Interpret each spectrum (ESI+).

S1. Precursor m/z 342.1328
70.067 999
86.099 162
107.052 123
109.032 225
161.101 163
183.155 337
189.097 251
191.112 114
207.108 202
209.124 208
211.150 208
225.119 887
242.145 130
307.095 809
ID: Tentative composition C19H20NO5+. This scan alone may not settle the call. Much of the strong signal is not assigned to this ion. RT = 4.2 min

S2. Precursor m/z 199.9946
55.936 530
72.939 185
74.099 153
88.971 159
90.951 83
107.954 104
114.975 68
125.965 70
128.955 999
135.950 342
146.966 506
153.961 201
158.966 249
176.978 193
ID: Reads as inorganic or metal-containing ion. Estimated probability 0.80. RT = 4.2 min

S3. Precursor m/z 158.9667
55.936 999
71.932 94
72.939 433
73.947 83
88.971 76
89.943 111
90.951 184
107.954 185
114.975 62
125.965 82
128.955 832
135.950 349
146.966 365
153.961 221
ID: Reads as inorganic or metal-containing ion. Estimated probability 0.80. RT = 4.3 min

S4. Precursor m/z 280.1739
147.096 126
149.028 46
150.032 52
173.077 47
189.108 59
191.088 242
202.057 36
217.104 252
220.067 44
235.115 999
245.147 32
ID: Tentative composition C15H23N2O3+. The selected precursor is its M+1 isotope peak. RT = 4.3 min

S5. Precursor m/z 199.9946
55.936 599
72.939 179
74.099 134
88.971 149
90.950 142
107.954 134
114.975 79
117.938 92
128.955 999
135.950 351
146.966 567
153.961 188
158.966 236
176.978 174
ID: Reads as inorganic or metal-containing ion. Estimated probability 0.80. RT = 4.3 min

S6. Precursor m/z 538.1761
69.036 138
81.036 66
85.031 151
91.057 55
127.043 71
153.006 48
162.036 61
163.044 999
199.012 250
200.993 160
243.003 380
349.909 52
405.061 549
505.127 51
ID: Unassigned. RT = 4.3 min

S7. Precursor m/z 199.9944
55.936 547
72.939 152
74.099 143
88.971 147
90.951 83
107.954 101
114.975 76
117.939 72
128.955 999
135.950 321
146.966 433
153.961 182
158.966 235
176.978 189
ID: Reads as inorganic or metal-containing ion. Estimated probability 0.80. RT = 4.4 min

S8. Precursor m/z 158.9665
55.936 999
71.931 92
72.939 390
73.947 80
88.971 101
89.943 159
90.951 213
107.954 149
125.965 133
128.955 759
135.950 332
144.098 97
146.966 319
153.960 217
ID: Reads as inorganic or metal-containing ion. Estimated probability 0.80. RT = 4.4 min

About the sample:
Organism: Mus musculus
Instrument: Q Exactive
Study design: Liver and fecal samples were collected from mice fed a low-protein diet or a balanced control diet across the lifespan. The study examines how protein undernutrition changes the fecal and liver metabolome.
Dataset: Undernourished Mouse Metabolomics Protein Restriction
